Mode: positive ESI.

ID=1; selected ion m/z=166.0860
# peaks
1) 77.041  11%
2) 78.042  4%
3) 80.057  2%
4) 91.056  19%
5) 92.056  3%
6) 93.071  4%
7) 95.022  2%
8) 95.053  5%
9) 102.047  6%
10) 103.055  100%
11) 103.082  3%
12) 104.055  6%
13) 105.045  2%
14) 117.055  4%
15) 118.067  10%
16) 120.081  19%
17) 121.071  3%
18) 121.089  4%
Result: [M+H]+ of C9H11NO2; a weak lead is Phenylalanine, NC(Cc1ccccc1)C(=O)O or something close to it. This scan alone may not settle the call. Estimated probability 0.50. It comes off at 62 s.
Ranked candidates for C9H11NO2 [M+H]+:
Phenylalanine, NC(Cc1ccccc1)C(=O)O 0.29
other 0.71
Annotated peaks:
93.071 = C7H9+ (loss of C2H3NO2)
103.055 = C8H7+ (loss of CH5NO2)
118.067 = C8H8N+ (loss of CH4O2)
120.081 = C8H10N+ (loss of CH2O2)

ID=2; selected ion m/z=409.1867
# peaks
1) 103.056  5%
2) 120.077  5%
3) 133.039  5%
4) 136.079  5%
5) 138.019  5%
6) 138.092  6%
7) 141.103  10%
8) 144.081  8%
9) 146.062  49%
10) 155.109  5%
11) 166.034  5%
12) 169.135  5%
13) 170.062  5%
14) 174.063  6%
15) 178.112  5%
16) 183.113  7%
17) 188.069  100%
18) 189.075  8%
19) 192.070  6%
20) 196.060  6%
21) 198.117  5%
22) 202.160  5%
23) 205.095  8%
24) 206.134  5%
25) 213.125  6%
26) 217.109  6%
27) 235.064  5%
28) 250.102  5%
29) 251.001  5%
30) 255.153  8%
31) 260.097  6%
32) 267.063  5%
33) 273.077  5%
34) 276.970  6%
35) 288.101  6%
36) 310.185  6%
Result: Ion formula probably C22H25N4O4+. Estimated probability 0.55. It comes off at 141 s.
Annotated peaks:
120.077 = C3H10N3O2+
133.039 = C7H5N2O+
138.019 = C6H4NO3+
138.092 = C8H12NO+
141.103 = C7H13N2O+
144.081 = C10H10N+
169.135 = C9H17N2O+
183.113 = C9H15N2O2+
188.069 = C9H8N4O+•
196.060 = C9H10NO4+
202.160 = C14H20N+
205.095 = C6H13N4O4+
213.125 = C10H17N2O3+ (loss of C12H8N2O)
217.109 = C11H13N4O+ (loss of C11H12O3)

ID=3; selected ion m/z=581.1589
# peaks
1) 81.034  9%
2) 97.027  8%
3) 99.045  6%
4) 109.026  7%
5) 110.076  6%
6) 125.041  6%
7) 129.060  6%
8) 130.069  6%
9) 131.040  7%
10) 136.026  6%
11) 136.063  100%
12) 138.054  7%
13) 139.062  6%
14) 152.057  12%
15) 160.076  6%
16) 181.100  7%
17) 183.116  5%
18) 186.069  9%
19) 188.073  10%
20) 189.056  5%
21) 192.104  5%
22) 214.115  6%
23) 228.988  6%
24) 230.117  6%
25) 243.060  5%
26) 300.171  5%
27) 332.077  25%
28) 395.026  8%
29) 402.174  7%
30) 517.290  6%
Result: Ion formula probably C20H26N10O9P+. Likely class: Purine nucleotides. Estimated probability 0.56. It comes off at 142 s.
Ranked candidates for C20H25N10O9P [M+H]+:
Nc1nc2c(ncn2C2CC(O)C(COP(=O)(O)OC3CC(n4cnc5c(N)ncnc54)OC3CO)O2)c(=O)[nH]1 0.37
Nc1nc2c(ncn2C2CC(OP(=O)(O)OCC3OC(n4cnc5c(N)ncnc54)CC3O)C(CO)O2)c(=O)[nH]1 0.05
other 0.58
Annotated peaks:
81.034 = C5H5O+
99.045 = C5H7O2+
139.062 = C5H7N4O+
189.056 = C11H9O3+

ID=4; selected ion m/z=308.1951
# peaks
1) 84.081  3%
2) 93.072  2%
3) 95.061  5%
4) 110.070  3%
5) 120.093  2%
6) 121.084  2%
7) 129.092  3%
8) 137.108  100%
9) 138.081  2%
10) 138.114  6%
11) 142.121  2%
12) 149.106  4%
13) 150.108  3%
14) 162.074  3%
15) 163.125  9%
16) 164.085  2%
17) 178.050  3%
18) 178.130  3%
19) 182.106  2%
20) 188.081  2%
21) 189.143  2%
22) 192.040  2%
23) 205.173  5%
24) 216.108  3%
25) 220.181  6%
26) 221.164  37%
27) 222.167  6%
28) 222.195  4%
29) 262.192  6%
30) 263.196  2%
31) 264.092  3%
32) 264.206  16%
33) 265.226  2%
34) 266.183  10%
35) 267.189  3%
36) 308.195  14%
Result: C16H26N3O3+; most likely C16H25N3O3 as [M+H]+. No structure assigned. This scan alone may not settle the call. Estimated probability 0.75. It comes off at 147 s.
Annotated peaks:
95.061 = C5H7N2+
137.108 = C8H13N2+ (loss of C8H13NO3)
220.181 = C13H22N3+ (loss of C3H4O3)
221.164 = C13H21N2O+ (loss of C3H5NO2)
262.192 = C15H24N3O+ (loss of CH2O2)
264.206 = C15H26N3O+ (loss of CO2)
308.195 = precursor

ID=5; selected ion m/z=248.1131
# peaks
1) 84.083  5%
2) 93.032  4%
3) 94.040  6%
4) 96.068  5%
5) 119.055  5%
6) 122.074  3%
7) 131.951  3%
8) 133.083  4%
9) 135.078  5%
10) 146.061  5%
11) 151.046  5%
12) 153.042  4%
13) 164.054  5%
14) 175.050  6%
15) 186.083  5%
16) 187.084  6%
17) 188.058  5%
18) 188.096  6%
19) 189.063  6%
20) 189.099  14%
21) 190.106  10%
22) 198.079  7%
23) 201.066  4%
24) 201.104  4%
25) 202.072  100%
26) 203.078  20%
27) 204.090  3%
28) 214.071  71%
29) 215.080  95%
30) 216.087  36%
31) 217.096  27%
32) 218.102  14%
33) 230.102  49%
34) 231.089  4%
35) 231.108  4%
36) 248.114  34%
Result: Ion formula probably C11H14N5O2+. Estimated probability 0.57. It comes off at 151 s.
Ranked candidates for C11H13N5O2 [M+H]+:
CC(CO)c1cn2c3nc[nH]c3c(=O)n(C)c2n1 (in silico) 0.15
other 0.85
Annotated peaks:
94.040 = C4H4N3+ (loss of C7H10N2O2)
146.061 = C9H8NO+ (loss of C2H6N4O)
175.050 = C9H7N2O2+ (loss of C2H7N3)
188.058 = C8H6N5O+ (loss of C3H8O)
198.079 = C10H8N5+ (loss of CH6O2)
202.072 = C9H8N5O+ (loss of C2H6O)
215.080 = C10H9N5O+•
216.087 = C10H10N5O+ (loss of CH4O)
217.096 = C10H11N5O+•
248.114 = precursor

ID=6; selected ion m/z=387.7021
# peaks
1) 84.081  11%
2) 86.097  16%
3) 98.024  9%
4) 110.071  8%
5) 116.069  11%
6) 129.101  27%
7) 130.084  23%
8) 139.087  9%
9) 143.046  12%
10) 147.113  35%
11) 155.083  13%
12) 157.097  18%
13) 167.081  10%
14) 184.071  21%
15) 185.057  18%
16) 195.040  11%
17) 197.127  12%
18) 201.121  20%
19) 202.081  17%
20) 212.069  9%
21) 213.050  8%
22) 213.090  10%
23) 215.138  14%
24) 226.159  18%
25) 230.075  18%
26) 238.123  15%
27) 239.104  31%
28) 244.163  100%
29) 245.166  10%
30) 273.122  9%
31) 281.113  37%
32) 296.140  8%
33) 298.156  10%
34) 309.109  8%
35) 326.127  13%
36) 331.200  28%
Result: By mass alone: 147.113 C6H15N2O2+, 98.024 C4H4NO2+, 86.097 C5H12N+, 84.081 C5H10N+. It comes off at 153 s.

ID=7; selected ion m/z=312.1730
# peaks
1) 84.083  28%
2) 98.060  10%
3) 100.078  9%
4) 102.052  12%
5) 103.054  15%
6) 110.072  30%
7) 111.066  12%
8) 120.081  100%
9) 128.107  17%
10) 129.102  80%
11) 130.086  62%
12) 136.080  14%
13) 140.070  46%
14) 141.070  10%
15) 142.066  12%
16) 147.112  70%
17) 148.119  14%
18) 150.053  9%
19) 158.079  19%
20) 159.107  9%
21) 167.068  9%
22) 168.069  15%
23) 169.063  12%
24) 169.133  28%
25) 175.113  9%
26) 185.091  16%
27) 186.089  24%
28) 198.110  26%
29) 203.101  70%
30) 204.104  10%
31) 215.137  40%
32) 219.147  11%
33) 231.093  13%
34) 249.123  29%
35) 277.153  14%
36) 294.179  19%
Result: By mass alone: 147.112 C6H15N2O2+, 142.066 C10H8N+, 120.081 C8H10N+. Often a marker: 120.081 (phenylalanine immonium); isomers are possible. It comes off at 158 s.

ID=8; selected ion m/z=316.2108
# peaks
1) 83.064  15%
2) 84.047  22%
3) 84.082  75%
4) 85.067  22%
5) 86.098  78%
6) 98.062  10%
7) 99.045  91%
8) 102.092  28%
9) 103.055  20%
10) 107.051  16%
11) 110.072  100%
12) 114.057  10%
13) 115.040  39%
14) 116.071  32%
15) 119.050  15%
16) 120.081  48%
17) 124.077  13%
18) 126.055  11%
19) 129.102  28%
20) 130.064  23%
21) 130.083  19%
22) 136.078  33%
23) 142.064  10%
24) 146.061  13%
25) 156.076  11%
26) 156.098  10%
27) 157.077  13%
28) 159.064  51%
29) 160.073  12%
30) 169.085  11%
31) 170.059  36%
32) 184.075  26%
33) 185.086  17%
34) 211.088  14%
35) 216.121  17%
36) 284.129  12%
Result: Tentatively COC(=O)CCC(=O)OCCN1C(C)(C)CC(O)CC1(C)C (C16H29NO5, [M+H]+). Estimated probability 0.69. It comes off at 166 s.
Ranked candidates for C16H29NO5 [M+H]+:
COC(=O)CCC(=O)OCCN1C(C)(C)CC(O)CC1(C)C 0.69
other 0.31
Annotated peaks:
84.082 = C5H10N+
86.098 = C5H12N+
99.045 = C5H7O2+
102.092 = C5H12NO+
103.055 = C8H7+
115.040 = C5H7O3+
116.071 = C5H10NO2+
119.050 = C8H7O+ (loss of C8H23NO4)
120.081 = C8H10N+ (loss of C8H20O5)
124.077 = C7H10NO+ (loss of C9H20O4)
126.055 = C6H8NO2+ (loss of C10H22O3)
142.064 = C10H8N+ (loss of C6H22O5)
146.061 = C9H8NO+ (loss of C7H22O4)
170.059 = C8H10O4+•

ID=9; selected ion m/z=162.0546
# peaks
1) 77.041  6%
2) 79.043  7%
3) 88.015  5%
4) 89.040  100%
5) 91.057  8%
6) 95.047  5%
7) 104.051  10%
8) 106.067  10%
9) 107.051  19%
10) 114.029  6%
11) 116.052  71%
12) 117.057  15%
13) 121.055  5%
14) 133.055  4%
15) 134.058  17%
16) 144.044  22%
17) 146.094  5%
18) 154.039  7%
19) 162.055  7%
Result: Ion formula probably C9H8NO2+. This scan alone may not settle the call. Much of the strong signal is not assigned to this ion. It comes off at 169 s.

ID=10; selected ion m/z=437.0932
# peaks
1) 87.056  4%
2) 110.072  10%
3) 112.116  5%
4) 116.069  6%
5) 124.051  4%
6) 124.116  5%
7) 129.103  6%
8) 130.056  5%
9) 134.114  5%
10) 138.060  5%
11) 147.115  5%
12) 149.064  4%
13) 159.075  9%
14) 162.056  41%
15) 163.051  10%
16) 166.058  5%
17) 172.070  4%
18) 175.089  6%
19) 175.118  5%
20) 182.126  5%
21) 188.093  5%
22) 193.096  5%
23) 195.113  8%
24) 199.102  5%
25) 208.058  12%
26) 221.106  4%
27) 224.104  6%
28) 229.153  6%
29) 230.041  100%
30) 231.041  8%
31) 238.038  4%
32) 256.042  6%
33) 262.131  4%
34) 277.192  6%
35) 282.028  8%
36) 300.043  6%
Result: Ion formula probably C20H18N2NaO8+. This scan alone may not settle the call. Estimated probability 0.85. It comes off at 171 s.
Annotated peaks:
87.056 = C3H7N2O+
162.056 = C9H8NO2+
208.058 = C8H11NNaO4+
230.041 = C10H9NNaO4+
256.042 = C8H11NNaO7+ (loss of C12H7NO)

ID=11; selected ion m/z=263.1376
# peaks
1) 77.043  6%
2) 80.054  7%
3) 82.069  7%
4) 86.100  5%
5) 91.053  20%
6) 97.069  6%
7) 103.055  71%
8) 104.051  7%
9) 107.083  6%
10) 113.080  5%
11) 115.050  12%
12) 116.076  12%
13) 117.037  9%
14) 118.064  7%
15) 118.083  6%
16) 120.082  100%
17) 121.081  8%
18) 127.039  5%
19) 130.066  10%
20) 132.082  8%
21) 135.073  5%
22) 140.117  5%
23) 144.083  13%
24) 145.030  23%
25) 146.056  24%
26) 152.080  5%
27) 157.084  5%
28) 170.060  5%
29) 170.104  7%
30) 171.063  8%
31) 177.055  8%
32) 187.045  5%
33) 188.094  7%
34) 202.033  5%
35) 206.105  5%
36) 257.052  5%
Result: Ion formula probably C14H19N2O3+. Estimated probability 0.56. It comes off at 173 s.
Annotated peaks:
103.055 = C8H7+ (loss of C6H12N2O3)
115.050 = C4H7N2O2+ (loss of C10H12O)
120.082 = C8H10N+ (loss of C6H9NO3)
127.039 = C6H7O3+ (loss of C8H12N2)
130.066 = C9H8N+ (loss of C5H11NO3)
145.030 = C9H5O2+ (loss of C5H14N2O)
170.060 = C11H8NO+ (loss of C3H11NO2)
177.055 = C10H9O3+ (loss of C4H10N2)

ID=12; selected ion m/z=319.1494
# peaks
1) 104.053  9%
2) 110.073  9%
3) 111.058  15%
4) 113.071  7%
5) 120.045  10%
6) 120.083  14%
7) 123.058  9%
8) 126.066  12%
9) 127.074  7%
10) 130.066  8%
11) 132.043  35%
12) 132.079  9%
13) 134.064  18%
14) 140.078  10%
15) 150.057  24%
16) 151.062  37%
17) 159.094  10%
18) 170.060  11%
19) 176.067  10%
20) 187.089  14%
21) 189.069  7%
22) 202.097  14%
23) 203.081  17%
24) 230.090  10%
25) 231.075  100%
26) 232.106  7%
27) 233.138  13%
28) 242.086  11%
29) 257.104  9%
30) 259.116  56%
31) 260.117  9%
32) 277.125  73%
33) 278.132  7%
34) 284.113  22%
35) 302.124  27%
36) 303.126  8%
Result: C14H19N6O3+; most likely C14H18N6O3 as [M+H]+. No structure assigned. Estimated probability 0.77. It comes off at 176 s.
Annotated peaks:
113.071 = C5H9N2O+
120.045 = C7H6NO+ (loss of C7H13N5O2)
126.066 = C5H8N3O+ (loss of C9H11N3O2)
130.066 = C9H8N+ (loss of C5H11N5O3)
132.043 = C6H4N4+•
151.062 = C6H7N4O+ (loss of C8H12N2O2)
170.060 = C11H8NO+ (loss of C3H11N5O2)
202.097 = C11H12N3O+ (loss of C3H7N3O2)
231.075 = C10H9N5O2+•
257.104 = C13H13N4O2+ (loss of CH6N2O)
284.113 = C14H14N5O2+ (loss of H2O + NH3)
302.124 = C14H16N5O3+ (loss of NH3)

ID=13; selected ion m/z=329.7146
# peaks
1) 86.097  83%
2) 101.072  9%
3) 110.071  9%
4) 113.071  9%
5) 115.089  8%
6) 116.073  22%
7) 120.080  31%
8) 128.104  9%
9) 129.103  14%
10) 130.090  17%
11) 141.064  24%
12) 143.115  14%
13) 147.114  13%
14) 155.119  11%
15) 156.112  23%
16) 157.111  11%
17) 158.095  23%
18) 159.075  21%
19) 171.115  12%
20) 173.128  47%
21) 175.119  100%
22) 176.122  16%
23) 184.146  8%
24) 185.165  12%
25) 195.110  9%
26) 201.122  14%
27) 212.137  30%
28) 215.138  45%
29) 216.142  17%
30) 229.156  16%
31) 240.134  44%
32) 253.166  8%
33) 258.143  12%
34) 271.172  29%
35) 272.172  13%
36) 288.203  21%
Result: By mass alone: 101.072 C4H9N2O+, 86.097 C5H12N+. Often a marker: 86.097 (leucine or isoleucine immonium); isomers are possible. It comes off at 179 s.

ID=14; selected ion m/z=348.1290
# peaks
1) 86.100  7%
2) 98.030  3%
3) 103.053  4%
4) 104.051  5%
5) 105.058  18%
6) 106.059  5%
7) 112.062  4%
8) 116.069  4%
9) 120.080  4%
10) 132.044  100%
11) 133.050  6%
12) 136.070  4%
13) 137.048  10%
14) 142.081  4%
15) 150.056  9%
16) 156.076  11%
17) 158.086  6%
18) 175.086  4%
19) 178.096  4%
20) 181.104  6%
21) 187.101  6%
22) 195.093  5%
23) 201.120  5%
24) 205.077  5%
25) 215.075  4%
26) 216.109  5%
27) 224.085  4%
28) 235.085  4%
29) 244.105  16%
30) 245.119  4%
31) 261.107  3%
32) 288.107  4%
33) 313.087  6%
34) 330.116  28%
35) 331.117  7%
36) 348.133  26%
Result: Ion formula probably C15H18N5O5+. Another ion of the same compound would help confirm this. Estimated probability 0.62. It comes off at 181 s.
Annotated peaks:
103.053 = C8H7+
104.051 = C7H6N+
105.058 = C7H7N+•
132.044 = C8H6NO+
150.056 = C8H8NO2+ (loss of C7H10N4O3)
195.093 = C13H11N2+ (loss of C2H7N3O5)
205.077 = C14H9N2+ (loss of CH9N3O5)
216.109 = C7H14N5O3+ (loss of C8H4O2)
244.105 = C8H14N5O4+ (loss of C7H4O)
348.133 = precursor

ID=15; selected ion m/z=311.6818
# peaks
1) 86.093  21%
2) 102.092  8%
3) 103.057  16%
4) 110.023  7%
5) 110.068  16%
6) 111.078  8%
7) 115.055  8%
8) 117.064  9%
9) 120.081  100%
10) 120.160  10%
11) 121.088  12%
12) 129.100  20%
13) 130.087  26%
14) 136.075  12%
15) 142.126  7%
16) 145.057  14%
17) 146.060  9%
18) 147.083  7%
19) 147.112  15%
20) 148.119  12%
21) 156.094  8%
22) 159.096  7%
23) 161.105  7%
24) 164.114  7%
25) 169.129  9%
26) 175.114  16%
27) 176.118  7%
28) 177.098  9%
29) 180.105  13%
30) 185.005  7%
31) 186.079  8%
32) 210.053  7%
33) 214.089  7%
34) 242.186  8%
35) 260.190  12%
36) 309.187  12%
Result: Not annotated. It comes off at 182 s.

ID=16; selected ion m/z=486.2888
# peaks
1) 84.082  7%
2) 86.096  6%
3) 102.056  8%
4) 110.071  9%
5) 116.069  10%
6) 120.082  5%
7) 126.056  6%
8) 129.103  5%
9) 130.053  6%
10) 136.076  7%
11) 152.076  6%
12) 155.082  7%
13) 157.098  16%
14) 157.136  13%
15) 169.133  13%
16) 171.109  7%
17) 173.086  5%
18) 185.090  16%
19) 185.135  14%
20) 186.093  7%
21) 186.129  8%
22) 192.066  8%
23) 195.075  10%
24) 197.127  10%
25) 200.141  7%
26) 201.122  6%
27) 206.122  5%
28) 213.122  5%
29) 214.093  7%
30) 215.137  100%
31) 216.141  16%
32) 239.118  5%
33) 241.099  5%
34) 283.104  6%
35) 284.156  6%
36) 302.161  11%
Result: C22H40N5O7+; most likely C22H39N5O7 as [M+H]+. No structure assigned. Likely class: Polypeptides. This scan alone may not settle the call. Estimated probability 0.92. It comes off at 185 s.
Ranked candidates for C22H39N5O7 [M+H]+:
CC(C)CC(N)C(=O)NC(C)C(=O)NC(CO)C(=O)N1CCCC1C(=O)NC(C(=O)O)C(C)C (in silico) 0.08
CC(C)CC(NC(=O)C(C)N)C(=O)NC(CO)C(=O)N1CCCC1C(=O)NC(C(=O)O)C(C)C (in silico) 0.03
other 0.89
Annotated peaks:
84.082 = C5H10N+
86.096 = C5H12N+
102.056 = C4H8NO2+
110.071 = C5H8N3+
129.103 = C6H13N2O+
136.076 = C8H10NO+
155.082 = C7H11N2O2+
157.098 = C7H13N2O2+
169.133 = C9H17N2O+
185.090 = C6H11N5O2+•
186.129 = C13H16N+
192.066 = C10H10NO3+
200.141 = C9H18N3O2+
239.118 = C15H15N2O+
241.099 = C14H13N2O2+
283.104 = C11H15N4O5+
284.156 = C8H22N5O6+
302.161 = C14H24NO6+ (loss of C8H16N4O)

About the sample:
Organism or sample type: Mus musculus
Mass spectrometer: maXis 4G
Run details: treatment: glycocholic acid gavage; extract: methanol-water (7:3); material: feces
Data set: Bile acids gavage experiment
